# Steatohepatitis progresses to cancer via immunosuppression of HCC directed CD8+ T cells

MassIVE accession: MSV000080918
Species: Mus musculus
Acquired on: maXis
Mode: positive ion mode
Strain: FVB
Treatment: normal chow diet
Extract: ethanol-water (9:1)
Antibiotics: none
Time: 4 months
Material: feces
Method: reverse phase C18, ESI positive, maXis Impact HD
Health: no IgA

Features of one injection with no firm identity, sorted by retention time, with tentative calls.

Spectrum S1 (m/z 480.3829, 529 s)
439.3565 <100> [C30H47O2+ loss of C2H3N] 440.3587 <36> 245.1914 <17> 421.3498 <15> 135.1165 <9> [C10H15+] 227.1799 <8> [C17H23+] 173.1315 <8> [C13H17+] 207.1717 <7> 409.3461 <7> [C29H45O+ loss of C3H5NO] 165.0918 <7>
273.2211 <6> [C19H29O+] 149.1364 <6> 381.3132 <6> [C27H41O+ loss of C5H9NO] 219.1725 <6>
Call: Ion formula probably C32H50NO2+. This ion alone may not settle the call.

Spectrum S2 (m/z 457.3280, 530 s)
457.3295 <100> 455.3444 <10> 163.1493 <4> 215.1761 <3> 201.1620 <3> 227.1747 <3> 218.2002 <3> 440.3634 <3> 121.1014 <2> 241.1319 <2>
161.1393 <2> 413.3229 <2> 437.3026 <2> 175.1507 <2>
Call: Ion formula probably C29H45O4+. This scan alone may not settle the call.

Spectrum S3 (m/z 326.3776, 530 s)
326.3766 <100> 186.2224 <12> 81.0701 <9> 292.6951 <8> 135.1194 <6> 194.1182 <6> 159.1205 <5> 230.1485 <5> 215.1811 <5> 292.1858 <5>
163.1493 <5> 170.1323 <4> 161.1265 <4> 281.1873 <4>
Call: Composition C22H48N+; not identified further. This scan alone may not settle the call.

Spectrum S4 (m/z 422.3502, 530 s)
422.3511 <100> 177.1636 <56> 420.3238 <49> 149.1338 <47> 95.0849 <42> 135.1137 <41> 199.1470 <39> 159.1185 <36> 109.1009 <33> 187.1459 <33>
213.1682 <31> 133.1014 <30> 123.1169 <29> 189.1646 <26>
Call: Ion formula probably C30H45O+. The selected precursor is its M+1 isotope peak.

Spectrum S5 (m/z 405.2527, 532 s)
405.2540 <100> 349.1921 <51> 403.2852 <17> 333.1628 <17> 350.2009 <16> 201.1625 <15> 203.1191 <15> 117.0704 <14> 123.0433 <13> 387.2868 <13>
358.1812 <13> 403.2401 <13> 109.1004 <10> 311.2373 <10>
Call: Ion formula probably C26H33N2O2+. This scan alone may not settle the call.

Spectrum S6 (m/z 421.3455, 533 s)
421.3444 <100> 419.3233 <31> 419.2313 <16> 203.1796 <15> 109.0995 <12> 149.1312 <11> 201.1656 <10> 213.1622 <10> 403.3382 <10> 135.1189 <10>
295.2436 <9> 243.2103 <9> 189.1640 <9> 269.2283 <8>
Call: Composition C30H45O+; not identified further. This scan alone may not settle the call.

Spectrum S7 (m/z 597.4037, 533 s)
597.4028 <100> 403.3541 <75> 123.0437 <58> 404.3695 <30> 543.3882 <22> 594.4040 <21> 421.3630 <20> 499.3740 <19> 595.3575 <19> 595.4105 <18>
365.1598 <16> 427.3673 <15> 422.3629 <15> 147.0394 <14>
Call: No annotation.

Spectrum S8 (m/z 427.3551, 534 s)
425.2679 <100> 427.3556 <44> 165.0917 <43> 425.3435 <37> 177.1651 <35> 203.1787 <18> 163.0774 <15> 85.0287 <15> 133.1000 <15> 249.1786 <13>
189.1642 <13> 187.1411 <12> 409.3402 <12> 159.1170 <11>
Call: Composition C29H47O2+; not identified further. This scan alone may not settle the call.

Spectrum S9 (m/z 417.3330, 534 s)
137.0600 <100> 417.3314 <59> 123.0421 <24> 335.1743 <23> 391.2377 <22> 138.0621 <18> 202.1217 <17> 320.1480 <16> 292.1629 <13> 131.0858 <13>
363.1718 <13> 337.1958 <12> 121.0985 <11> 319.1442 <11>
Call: Fragments with one fitting formula: 131.0858 C10H11+. Formula candidates: C22H45N2O5+ (score 0.46, explains 34%).

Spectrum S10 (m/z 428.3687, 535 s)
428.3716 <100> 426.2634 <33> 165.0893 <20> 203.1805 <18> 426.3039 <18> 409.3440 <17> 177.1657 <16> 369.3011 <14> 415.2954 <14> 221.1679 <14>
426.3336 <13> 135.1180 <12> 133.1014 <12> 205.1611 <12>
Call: Fragments with one fitting formula: 133.1014 C10H13+.

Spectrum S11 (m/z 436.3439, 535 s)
245.1896 <100> [C17H25O+] 421.3503 <68> 219.1755 <51> 135.1164 <49> [C10H15+] 273.2200 <43> [C19H29O+] 149.1343 <42> 95.0850 <39> [C7H11+] 139.1122 <38> [C9H15O+] 419.3512 <33> 227.1780 <32> [C17H23+]
147.1172 <32> [C11H15+] 161.1330 <32> [C12H17+] 409.3484 <30> 119.0856 <29> [C9H11+]
Call: Ion formula probably C26H46NO4+. This scan alone may not settle the call.

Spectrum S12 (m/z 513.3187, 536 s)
341.3035 <100> [C21H41O3+] 155.0118 <12> 342.3079 <11> 477.2967 <7> [C24H46O7P+ loss of 2 H2O] 495.3068 <6> [C24H48O8P+ loss of H2O] 513.3234 <5> [C24H50O9P+ precursor] 479.3425 <5> 229.0439 <5> 478.3067 <4> 343.3063 <4>
98.9848 <4> 95.0826 <3> 247.0549 <3> 496.3150 <3>
Call: Likely the lipid LPG 18:0 (C24H49O9P, [M+H]+).

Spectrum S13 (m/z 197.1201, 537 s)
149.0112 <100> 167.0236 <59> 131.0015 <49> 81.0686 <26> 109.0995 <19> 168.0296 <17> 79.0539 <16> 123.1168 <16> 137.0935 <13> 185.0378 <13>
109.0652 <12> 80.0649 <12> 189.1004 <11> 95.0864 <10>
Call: No confident match or formula.

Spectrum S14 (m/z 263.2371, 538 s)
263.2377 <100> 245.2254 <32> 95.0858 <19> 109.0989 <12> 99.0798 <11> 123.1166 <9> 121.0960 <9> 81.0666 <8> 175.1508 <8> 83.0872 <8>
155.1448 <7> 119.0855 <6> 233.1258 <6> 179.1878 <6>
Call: Composition C18H31O+; not identified further. May be an in-source fragment.

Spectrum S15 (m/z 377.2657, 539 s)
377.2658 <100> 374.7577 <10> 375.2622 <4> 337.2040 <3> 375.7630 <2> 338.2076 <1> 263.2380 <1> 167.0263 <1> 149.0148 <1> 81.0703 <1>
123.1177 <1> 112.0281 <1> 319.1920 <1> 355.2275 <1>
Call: Composition C21H38NaO4+; not identified further. This ion alone may not settle the call.

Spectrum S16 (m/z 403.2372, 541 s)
403.2377 <100> [C26H31N2O2+ precursor] 228.1385 <22> [C15H18NO+] 188.1063 <18> [C12H14NO+] 373.1881 <10> 202.1220 <9> [C13H16NO+] 388.2159 <8> [C25H28N2O2+•] 213.1149 <8> [C14H15NO+•] 174.0910 <7> [C11H12NO+] 387.2051 <5> [C25H27N2O2+ loss of CH4] 333.1625 <4>
203.1250 <4> 374.1921 <3> 189.1118 <3> 216.1370 <3> [C14H18NO+]
Call: Ion formula probably C26H31N2O2+. This scan alone may not settle the call.

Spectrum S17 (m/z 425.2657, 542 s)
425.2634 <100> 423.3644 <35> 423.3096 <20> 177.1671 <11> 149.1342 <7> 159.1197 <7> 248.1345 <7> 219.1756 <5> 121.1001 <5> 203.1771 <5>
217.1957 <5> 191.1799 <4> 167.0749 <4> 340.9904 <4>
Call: Ion formula probably C20H42O7P+. This scan alone may not settle the call.

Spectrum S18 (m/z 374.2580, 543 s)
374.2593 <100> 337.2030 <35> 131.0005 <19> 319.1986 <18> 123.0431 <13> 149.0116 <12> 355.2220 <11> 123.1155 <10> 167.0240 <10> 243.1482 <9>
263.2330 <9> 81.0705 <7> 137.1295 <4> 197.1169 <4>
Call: Fragments with one fitting formula: 81.0705 C6H9+.

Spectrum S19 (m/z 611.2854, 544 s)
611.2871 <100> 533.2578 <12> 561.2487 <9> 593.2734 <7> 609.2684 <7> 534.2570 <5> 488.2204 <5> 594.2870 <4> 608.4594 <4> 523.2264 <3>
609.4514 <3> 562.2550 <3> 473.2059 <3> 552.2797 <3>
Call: Composition C35H39N4O6+; not identified further.

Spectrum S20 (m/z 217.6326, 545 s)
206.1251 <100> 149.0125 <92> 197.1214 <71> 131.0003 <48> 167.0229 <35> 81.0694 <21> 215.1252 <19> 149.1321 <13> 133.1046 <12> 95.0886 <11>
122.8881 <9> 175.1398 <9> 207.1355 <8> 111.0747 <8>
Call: Unassigned.

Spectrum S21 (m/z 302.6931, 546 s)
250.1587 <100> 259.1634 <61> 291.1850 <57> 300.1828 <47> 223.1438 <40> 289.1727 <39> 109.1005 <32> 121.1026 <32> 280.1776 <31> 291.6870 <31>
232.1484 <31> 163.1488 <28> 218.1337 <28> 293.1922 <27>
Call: No confident match or formula.

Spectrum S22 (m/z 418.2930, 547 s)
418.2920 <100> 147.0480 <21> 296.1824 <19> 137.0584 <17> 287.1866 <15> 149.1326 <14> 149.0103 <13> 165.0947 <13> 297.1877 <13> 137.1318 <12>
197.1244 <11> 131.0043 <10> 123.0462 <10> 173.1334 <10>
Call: Composition C23H41NNaO4+; not identified further. This ion alone may not settle the call.

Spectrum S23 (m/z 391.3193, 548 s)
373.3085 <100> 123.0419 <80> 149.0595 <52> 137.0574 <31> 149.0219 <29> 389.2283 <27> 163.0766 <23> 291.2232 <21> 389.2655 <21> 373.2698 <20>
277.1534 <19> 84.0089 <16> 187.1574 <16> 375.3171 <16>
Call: Ion formula probably C25H43O3+.

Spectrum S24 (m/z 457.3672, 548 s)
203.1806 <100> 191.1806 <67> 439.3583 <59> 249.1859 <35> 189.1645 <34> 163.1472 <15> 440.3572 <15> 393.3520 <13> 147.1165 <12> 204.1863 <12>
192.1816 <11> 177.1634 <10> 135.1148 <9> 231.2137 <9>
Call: Composition C30H49O3+; not identified further.

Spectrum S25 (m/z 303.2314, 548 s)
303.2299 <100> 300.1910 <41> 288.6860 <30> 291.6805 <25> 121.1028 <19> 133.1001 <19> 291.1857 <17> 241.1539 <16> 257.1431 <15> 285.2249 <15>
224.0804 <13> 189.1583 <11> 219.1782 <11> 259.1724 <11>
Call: Ion formula probably C20H31O2+. Much of the strong signal is not assigned to this ion.

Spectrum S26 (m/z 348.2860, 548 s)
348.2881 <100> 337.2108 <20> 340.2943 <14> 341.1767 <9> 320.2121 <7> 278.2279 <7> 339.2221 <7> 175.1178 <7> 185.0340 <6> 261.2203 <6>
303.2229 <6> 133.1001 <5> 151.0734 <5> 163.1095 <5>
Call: Composition C20H39NNaO2+; not identified further. This ion alone may not settle the call.

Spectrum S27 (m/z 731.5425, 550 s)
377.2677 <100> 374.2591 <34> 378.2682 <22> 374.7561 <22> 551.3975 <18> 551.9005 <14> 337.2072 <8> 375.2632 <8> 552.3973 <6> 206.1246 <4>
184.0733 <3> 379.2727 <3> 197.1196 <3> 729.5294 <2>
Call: Ion formula probably C42H76NaO8+. This scan alone may not settle the call.

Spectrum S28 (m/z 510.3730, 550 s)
142.0270 <100> [C2H9NO4P+] 369.3481 <49> 374.2598 <26> 341.3055 <22> 374.7501 <10> 370.3467 <8> [C26H44N+] 117.0545 <8> 508.3249 <8> 147.1149 <8> 466.3472 <8>
337.2020 <7> 510.3792 <7> 507.3636 <7> 285.2715 <6>
Call: Tentatively CC(C)CCCC(C)C1CCC2C3CC=C4CC(OP(=O)(O)OCCN)CCC4(C)C3CCC12C or a related isomer (C29H52NO4P, [M+H]+). This scan alone may not settle the call.
Candidates, with the chance of each: CC(C)CCCC(C)C1CCC2C3CC=C4CC(OP(=O)(O)OCCN)CCC4(C)C3CCC12C as [M+H]+ (0.19); CC(C)CCCC(C)C1CCC2C3CC=C4CC(OP5(=O)OCCO5)CCC4(C)C3CCC12C as [M+NH4]+ (0.04); none of these (0.77)

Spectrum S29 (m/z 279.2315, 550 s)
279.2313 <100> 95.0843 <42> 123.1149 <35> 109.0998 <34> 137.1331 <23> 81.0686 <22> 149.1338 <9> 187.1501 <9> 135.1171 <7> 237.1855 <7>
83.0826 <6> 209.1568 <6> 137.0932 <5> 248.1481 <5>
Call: Composition C18H31O2+; not identified further.
